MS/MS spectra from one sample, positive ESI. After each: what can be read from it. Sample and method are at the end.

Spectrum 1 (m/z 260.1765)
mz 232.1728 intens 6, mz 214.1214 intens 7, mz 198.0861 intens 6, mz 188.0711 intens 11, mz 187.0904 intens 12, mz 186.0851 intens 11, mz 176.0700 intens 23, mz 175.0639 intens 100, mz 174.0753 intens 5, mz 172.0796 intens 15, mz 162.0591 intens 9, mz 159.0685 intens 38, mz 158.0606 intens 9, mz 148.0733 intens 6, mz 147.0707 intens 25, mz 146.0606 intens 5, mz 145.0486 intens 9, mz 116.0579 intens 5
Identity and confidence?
Tentative composition C15H22N3O+. The call may need more than this one scan. tR 3.2 min.

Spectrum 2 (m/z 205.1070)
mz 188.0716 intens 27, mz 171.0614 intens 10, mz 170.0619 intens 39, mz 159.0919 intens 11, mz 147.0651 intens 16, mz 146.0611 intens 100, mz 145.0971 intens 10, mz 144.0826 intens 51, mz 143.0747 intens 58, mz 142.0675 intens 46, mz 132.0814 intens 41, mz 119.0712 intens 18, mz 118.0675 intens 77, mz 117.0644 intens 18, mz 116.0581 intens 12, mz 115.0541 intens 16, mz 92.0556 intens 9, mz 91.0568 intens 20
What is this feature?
Reads as calcium adduct ion (CaC6H19N3O2+). tR 1.5 min.

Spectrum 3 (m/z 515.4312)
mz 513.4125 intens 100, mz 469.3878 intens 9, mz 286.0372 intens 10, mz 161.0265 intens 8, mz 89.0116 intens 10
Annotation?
Tentative composition C30H59O6+. tR 7.2 min.

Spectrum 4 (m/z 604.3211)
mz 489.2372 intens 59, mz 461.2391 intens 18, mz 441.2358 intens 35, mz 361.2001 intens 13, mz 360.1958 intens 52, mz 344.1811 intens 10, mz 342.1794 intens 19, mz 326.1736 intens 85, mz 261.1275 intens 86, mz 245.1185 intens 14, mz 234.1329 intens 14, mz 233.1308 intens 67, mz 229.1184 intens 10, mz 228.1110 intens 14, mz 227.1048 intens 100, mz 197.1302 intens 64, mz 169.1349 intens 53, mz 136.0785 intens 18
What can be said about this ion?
Tentatively CC(C)C(N)C(=O)N1CCCC1C(=O)NC(Cc1ccc(O)cc1)C(=O)N1CCCC1C(=O)NC(CCC(N)=O)C(=O)O or a related isomer (C29H42N6O8, [M+H]+). Class: Polypeptides. The selected precursor is its M+1 isotope peak. tR 2.2 min.

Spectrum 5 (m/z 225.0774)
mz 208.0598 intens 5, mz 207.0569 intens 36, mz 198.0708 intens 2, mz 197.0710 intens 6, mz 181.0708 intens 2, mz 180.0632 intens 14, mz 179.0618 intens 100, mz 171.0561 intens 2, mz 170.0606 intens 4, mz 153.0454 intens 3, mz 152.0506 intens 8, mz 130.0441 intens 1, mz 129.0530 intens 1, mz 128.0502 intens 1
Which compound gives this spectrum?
Tentative composition C12H9N4O+. tR 3.4 min.

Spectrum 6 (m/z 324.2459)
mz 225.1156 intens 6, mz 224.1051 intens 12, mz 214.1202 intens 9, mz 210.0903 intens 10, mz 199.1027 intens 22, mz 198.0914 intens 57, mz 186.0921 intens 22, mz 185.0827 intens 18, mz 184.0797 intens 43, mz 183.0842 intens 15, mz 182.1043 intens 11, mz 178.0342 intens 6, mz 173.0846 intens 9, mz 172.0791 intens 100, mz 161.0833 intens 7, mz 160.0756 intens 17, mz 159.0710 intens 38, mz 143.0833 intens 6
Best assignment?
Reads as calcium adduct ion (CaC17H36N2O+). tR 5.1 min.

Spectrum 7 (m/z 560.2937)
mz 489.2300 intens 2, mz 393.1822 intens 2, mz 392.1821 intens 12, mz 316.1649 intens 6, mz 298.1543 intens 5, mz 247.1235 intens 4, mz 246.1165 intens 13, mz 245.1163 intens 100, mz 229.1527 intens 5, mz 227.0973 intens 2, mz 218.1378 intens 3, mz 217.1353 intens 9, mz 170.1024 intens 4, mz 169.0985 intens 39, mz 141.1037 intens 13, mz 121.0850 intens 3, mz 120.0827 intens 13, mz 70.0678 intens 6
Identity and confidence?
Likely formula C24H41N5O10 ([M+H]+, ion C24H42N5O10+). Class: Polypeptides. This scan alone may not settle the call. tR 2.4 min.
Possible structures for C24H41N5O10 [M+H]+ (probability): 0.10 CCC(C)C(NC(=O)C(CCC(=O)O)NC(=O)C(N)C(C)O)C(=O)N1CCCC1C(=O)NC(C(=O)O)C(C)O (in silico); 0.06 CC(C)CC(NC(=O)C(CCC(=O)O)NC(=O)C(N)C(C)O)C(=O)N1CCCC1C(=O)NC(C(=O)O)C(C)O (in silico); 0.84 other

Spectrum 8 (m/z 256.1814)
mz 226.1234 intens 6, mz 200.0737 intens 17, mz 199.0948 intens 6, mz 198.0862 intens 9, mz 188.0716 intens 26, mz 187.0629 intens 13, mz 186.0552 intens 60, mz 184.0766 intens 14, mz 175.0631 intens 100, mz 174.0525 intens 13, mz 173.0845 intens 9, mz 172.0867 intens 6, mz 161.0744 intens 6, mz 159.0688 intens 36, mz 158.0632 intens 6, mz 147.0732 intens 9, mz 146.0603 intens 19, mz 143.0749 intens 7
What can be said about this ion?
Reads as calcium adduct ion (CaC12H28N2O+). tR 4.1 min.

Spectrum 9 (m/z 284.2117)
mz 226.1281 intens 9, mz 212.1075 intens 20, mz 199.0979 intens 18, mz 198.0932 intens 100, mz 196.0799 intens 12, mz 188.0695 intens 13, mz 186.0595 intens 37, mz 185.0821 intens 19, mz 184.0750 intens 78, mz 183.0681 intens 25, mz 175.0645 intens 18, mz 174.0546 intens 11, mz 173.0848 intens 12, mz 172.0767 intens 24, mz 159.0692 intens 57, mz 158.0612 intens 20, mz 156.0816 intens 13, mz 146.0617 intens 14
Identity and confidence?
Reads as calcium adduct ion (CaC14H32N2O+). tR 4.3 min.

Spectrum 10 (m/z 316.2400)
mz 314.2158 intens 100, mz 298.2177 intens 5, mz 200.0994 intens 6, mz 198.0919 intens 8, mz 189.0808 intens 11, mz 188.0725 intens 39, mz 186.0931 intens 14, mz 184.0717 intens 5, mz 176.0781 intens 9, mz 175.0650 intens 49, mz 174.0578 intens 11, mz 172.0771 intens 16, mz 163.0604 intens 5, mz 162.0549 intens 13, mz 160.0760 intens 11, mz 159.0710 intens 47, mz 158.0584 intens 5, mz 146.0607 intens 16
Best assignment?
Reads as calcium adduct ion (CaC15H36N2O2+). tR 5.1 min.

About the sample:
Sample origin: Pseudomonas aeruginosa
Acquired on: microTOF LC
Study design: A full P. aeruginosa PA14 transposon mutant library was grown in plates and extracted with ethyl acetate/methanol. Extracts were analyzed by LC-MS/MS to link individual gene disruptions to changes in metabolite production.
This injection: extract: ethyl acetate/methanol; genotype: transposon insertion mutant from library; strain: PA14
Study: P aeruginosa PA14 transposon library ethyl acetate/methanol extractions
